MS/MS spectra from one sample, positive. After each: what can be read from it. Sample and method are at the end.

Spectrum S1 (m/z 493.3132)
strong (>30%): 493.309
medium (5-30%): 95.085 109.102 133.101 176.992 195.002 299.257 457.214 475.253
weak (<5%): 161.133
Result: Composition C26H46NaO7+; not identified further. Another ion of the same compound would help confirm this. Elutes at 9.6 min.

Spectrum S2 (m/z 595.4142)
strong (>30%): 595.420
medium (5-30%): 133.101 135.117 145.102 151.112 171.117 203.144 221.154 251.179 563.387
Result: Losses from the precursor: CH4O to 563.387. Elutes at 9.7 min.

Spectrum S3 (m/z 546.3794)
strong (>30%): 104.106 [C5H14NO+] 132.101 [C6H14NO2+]
medium (5-30%): 117.053 [C5H9O3+] 144.101 [C7H14NO2+] 165.090 [C10H13O2+] 209.152 236.150 444.328 510.351 527.994
Result: Probably LDGTS 22:6, C32H51NO6, as [M+H]+. A better scan would help confirm this. Elutes at 8.9 min.

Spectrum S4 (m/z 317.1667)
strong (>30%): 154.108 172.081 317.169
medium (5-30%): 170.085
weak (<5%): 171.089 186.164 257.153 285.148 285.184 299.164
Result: Small ions: 154.108 C6H12N5+. Elutes at 9.3 min.

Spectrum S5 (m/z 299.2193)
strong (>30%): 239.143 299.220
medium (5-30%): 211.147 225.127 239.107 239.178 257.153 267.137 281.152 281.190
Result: Unassigned. Elutes at 9.0 min.

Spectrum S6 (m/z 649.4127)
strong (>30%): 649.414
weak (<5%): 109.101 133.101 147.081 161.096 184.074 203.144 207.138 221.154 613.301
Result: Small ions: 109.101 C8H13+. Elutes at 9.2 min.

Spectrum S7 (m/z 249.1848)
strong (>30%): 193.122 [C12H17O2+ (piece *c1cc(C(C)=O)cc(C(C)(C)C)c1O)] 249.185 [C16H25O2+ (precursor)]
weak (<5%): 57.070 137.060 194.125
Result: Likely 3',5'-Bis(tert-butyl)-4'-hydroxyacetophenone, CC(=O)c1cc(C(C)(C)C)c(O)c(C(C)(C)C)c1 (C16H24O2, [M+H]+). Elutes at 9.4 min.
Ranked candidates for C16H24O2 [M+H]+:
  3',5'-Bis(tert-butyl)-4'-hydroxyacetophenone, CC(=O)c1cc(C(C)(C)C)c(O)c(C(C)(C)C)c1, p=0.75
  1-(3,5-ditert-butyl-2-hydroxyphenyl)ethanone, CC(=O)c1cc(C(C)(C)C)cc(C(C)(C)C)c1O, p=0.03
  7-tert-butyl-2,2,8-trimethyl-3,4-dihydrochromen-6-ol, Cc1c2c(cc(O)c1C(C)(C)C)CCC(C)(C)O2, p=0.03
  none of these, p=0.19

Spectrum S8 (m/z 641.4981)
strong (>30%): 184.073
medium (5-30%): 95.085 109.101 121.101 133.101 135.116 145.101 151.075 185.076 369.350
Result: Small ions: 151.075 C9H11O2+, 145.101 C11H13+, 135.116 C10H15+, 133.101 C10H13+, 121.101 C9H13+, 109.101 C8H13+, 95.085 C7H11+. Elutes at 8.8 min.

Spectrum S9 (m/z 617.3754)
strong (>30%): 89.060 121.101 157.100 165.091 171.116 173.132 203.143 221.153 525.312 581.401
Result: Small ions: 173.132 C13H17+, 171.116 C13H15+, 165.091 C10H13O2+, 157.100 C12H13+, 121.101 C9H13+, 89.060 C4H9O2+. Possible markers: 89.060 (polyethylene glycol unit). Elutes at 9.4 min.

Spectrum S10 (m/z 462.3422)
strong (>30%): 104.107 [C5H14NO+] 462.341 [C24H48NO7+ (precursor)]
medium (5-30%): 105.110 132.102 [C6H14NO2+] 133.106 427.208 431.209 456.000
weak (<5%): 403.208 427.170
Result: [M+H]+ of C24H47NO7; a weak lead is LDGCC 14:0, CCCCCCCCCCCCCC(=O)OCC(O)COC(OCC[N+](C)(C)C)C(=O)[O-] or something close to it. A better scan would help confirm this. Elutes at 8.7 min.
Ranked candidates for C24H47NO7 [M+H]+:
  LDGCC 14:0, CCCCCCCCCCCCCC(=O)OCC(O)COC(OCC[N+](C)(C)C)C(=O)[O-], p=0.59
  none of these, p=0.41

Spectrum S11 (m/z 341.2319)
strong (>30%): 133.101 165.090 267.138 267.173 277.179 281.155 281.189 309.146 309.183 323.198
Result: Small ions: 133.101 C10H13+. Elutes at 9.8 min.

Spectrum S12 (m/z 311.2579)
strong (>30%): 311.257 [C19H35O3+ (precursor)]
medium (5-30%): 69.070 [C5H9+] 71.085 [C5H11+] 81.069 [C6H9+] 83.085 [C6H11+] 95.085 [C7H11+] 97.101 [C7H13+] 111.116 [C8H15+] 121.101 [C9H13+] 135.117 [C10H15+]
Result: A weak lead: MG 16:1, C19H36O4, [M+H-H2O]+. Elutes at 9.7 min.

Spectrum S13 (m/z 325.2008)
strong (>30%): 149.096 [C10H13O+] 191.106 [C12H15O2+] 251.125 265.159
medium (5-30%): 103.039 [C4H7O3+] 163.111 [C11H15O+] 233.190 [C16H25O+ (C2H4O4 lost)] 265.123 275.164 [C17H23O3+ (CH6O2 lost)] 279.195 [C17H27O3+ (CH2O2 lost)]
Result: Best ion formula, uncertain: C18H29O5+. Elutes at 9.0 min.

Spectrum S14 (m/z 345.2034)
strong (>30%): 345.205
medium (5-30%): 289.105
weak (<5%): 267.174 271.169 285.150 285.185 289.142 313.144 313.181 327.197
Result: Reads as calcium adduct ion (CaC13H34N2O4Na+). Elutes at 9.2 min.

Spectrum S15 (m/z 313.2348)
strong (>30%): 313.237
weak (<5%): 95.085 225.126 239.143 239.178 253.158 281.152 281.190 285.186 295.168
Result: Small ions: 95.085 C7H11+. Elutes at 9.5 min.

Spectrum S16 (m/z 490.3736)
strong (>30%): 104.106 [C5H14NO+] 490.374 [C26H52NO7+ (precursor)]
medium (5-30%): 132.101 [C6H14NO2+]
weak (<5%): 86.096 151.074 263.178 401.492 472.324 479.999
Result: [M+H]+ of C26H51NO7; probably LDGCC 16:0, CCCCCCCCCCCCCCCC(=O)OCC(O)COC(OCC[N+](C)(C)C)C(=O)[O-] or a near isomer. Elutes at 9.2 min.
Ranked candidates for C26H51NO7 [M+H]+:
  LDGCC 16:0, CCCCCCCCCCCCCCCC(=O)OCC(O)COC(OCC[N+](C)(C)C)C(=O)[O-], p=0.84
  none of these, p=0.16

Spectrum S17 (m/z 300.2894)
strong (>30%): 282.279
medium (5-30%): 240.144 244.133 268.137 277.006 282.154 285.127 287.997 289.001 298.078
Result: A weak lead: SPB 18:1;O2, C18H37NO2, [M+H]+. Elutes at 8.6 min.

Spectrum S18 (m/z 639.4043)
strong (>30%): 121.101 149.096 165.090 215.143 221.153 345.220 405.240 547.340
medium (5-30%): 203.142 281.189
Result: Ranked ion formulas (unconfirmed): C42H55O5+, score 0.71. The first would be C42H54O5 as [M+H]+. Assuming C42H55O5+: assigned ions: 547.340 C35H47O5+, 405.240 C27H33O3+, 345.220 C25H29O+, 281.189 C20H25O+, 221.153 C14H21O2+, 215.143 C15H19O+, 203.142 C14H19O+, 165.090 C10H13O2+, 149.096 C10H13O+, 121.101 C9H13+. Elutes at 9.6 min.

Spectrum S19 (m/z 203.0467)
strong (>30%): 203.047 [C8H12O4P+ (precursor)]
weak (<5%): 81.069 [C6H9+] 91.054 [C7H7+] 109.064 [C7H9O+ (CH3O3P lost)] 127.015 [C2H8O4P+ (C6H4 lost)] 147.080 161.096 175.112 185.133 189.031 [C7H10O4P+ (CH2 lost)]
Result: Best ion formula, uncertain: C8H12O4P+. Elutes at 8.8 min.
Ranked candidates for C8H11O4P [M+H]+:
  dimethyl phenyl phosphate, COP(=O)(OC)Oc1ccccc1, p=0.47
  none of these, p=0.53

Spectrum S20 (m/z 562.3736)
strong (>30%): 104.106 [C5H14NO+] 132.101 [C6H14NO2+] 562.372 [C32H52NO7+ (precursor)]
weak (<5%): 73.028 86.096 105.109 518.369
Result: [M+H]+ of C32H51NO7; probably LDGCC 22:6, CCC=CCC=CCC=CCC=CCC=CCC=CCCC(=O)OCC(O)COC(OCC[N+](C)(C)C)C(=O)[O-] or a near isomer. Elutes at 9.0 min.
Ranked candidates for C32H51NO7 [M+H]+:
  LDGCC 22:6, CCC=CCC=CCC=CCC=CCC=CCC=CCCC(=O)OCC(O)COC(OCC[N+](C)(C)C)C(=O)[O-], p=0.80
  none of these, p=0.20

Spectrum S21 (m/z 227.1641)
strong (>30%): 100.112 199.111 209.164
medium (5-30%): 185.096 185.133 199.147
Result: Composition C13H23O3+; not identified further. A better scan would help confirm this. Elutes at 9.2 min.

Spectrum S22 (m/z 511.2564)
strong (>30%): 73.028 [C3H5O2+] 95.085 [C7H11+] 109.028 [C6H5O2+] 109.101 [C8H13+] 111.044 [C6H7O2+] 127.039 [C6H7O3+] 132.995 [C4H5O3S+] 191.000 [C6H7O5S+] 211.205 [C14H27O+] 285.242 [C17H33O3+]
Result: A weak lead: SQMG 14:0, C23H44O11S, [M+H-H2O]+. Elutes at 8.9 min.

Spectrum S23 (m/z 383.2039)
strong (>30%): 383.203 [C18H32NaO7+ (precursor)]
medium (5-30%): 267.120 [C12H20NaO5+] 327.141 [C14H24NaO7+ (C4H8 lost)]
weak (<5%): 207.062 225.073 253.067 268.123 281.135 [C13H22NaO5+] 282.138 328.144
Result: Likely Tributyl citrate, CCCCOC(=O)CC(O)(CC(=O)OCCCC)C(=O)OCCCC (C18H32O7, [M+Na]+). Likely class: Carboxylic acids and derivatives. Elutes at 9.7 min.
Ranked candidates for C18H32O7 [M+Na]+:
  Tributyl citrate, CCCCOC(=O)CC(O)(CC(=O)OCCCC)C(=O)OCCCC, p=0.86
  tris(2-methylpropyl) 2-hydroxypropane-1,2,3-tricarboxylate, CC(C)COC(=O)CC(O)(CC(=O)OCC(C)C)C(=O)OCC(C)C, p=0.06
  none of these, p=0.08

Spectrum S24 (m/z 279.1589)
strong (>30%): 149.023 [C8H5O3+]
medium (5-30%): 251.143 261.221
weak (<5%): 135.080 149.096 159.080 223.133 237.127 247.132 247.169
Result: C16H23O4+; most likely C16H22O4 as [M+H]+. No structure assigned. Likely class: Benzene and substituted derivatives. Elutes at 9.7 min.
Ranked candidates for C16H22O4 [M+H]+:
  Dibutyl phthalate, CCCCOC(=O)c1ccccc1C(=O)OCCCC, p=0.30
  Diisobutyl phthalate, CC(C)COC(=O)c1ccccc1C(=O)OCC(C)C, p=0.17
  none of these, p=0.53

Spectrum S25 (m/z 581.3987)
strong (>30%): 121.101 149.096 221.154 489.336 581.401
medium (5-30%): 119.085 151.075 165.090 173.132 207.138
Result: Small ions: 173.132 C13H17+, 165.090 C10H13O2+, 151.075 C9H11O2+, 149.096 C10H13O+, 121.101 C9H13+, 119.085 C9H11+. Elutes at 9.5 min.

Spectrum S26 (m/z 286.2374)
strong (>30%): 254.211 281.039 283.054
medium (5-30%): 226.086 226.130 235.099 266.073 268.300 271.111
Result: Composition C16H32NO3+; not identified further. A better scan would help confirm this. Elutes at 8.9 min.

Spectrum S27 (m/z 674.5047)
strong (>30%): 59.049 [C3H7O+] 117.090 [C6H13O2+]
medium (5-30%): 99.080 [C6H11O+] 101.095 [C6H13O+] 104.106 115.075 [C6H11O2+] 135.100 [C6H15O3+] 145.085 [C7H13O3+] 175.132 [C9H19O3+] 247.096 [C14H15O4+]
Result: Likely PPG (11), CC(O)COC(C)COC(C)COC(C)COC(C)COC(C)COC(C)COC(C)COC(C)COC(C)COC(C)CO (C33H68O12, [M+NH4]+). Likely class: Organooxygen compounds. Elutes at 8.7 min.
Ranked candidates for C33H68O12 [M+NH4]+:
  PPG (11), CC(O)COC(C)COC(C)COC(C)COC(C)COC(C)COC(C)COC(C)COC(C)COC(C)COC(C)CO, p=0.89
  none of these, p=0.11

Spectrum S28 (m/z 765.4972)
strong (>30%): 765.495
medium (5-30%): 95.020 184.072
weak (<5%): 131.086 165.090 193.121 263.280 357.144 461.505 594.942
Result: No confident match or formula. Elutes at 9.7 min.

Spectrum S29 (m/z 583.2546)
strong (>30%): 539.263 [C32H35N4O4+ (CO2 lost)]
medium (5-30%): 503.242 521.249 565.246
weak (<5%): 135.080 [C9H11O+] 147.117 [C11H15+] 149.096 [C10H13O+] 184.073 233.152 [C15H21O2+] 495.276
Result: Best ion formula, uncertain: C33H35N4O6+. Likely class: Tetrapyrroles and derivatives. Elutes at 9.7 min.

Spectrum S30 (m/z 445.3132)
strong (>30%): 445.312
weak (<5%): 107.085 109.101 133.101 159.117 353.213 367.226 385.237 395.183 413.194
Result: Composition C22H46NaO7+; not identified further. Another ion of the same compound would help confirm this. Elutes at 9.2 min.

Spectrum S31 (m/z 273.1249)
strong (>30%): 203.046 [C10H12KO2+ (C5H10 lost)] 273.126 [C15H22KO2+ (precursor)]
medium (5-30%): 71.085 [C5H11+]
weak (<5%): 199.111 213.127 255.174
Result: Best ion formula, uncertain: C15H22KO2+. Another ion of the same compound would help confirm this. Elutes at 8.8 min.

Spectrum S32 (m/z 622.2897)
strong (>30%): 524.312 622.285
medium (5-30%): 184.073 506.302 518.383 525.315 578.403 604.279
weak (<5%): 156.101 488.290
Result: Losses from the precursor: H3PO4 to 524.312. Ranked ion formulas (unconfirmed): C33H46NNaO7P+, score 0.37. Elutes at 9.3 min.

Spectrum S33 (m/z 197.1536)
strong (>30%): 141.091 [C8H13O2+ (C4H8 lost)] 197.153 [C12H21O2+ (precursor)]
weak (<5%): 57.070 [C4H9+] 127.075 141.054 169.101 179.106 185.038 187.054 191.049
Result: C12H21O2+; most likely C12H20O2 as [M+H]+. No structure assigned. A better scan would help confirm this. Elutes at 8.9 min.
Ranked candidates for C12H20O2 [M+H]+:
  2-tert-butyl-5,5-dimethylcyclohexane-1,3-dione, CC1(C)CC(=O)C(C(C)(C)C)C(=O)C1, p=0.11
  none of these, p=0.89

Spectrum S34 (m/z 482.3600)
strong (>30%): 104.106 [C5H14NO+]
medium (5-30%): 86.096 [C5H12N+] 184.073 [C5H15NO4P+] 482.358 [C24H53NO6P+ (precursor)]
weak (<5%): 59.049 124.999
Result: Probably LPC O-16:0, C24H52NO6P, as [M+H]+. Elutes at 9.5 min.

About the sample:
Source given for the study: environmental samples
Acquired on: LTQ Orbitrap Elite
Preparation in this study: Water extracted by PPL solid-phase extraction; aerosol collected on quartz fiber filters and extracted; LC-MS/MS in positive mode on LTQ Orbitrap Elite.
This injection: extract: PPL solid-phase extraction; latitude and longitude as deposited: 32.54 N, 117.13 W; setting: surf zone; method: LC-MS/MS positive mode, LTQ Orbitrap Elite; site: Border Field; material: seawater or river water
Study: IB2020 Ocean-Air transport Non-targted MS/MS pos mode (partial)
Tags: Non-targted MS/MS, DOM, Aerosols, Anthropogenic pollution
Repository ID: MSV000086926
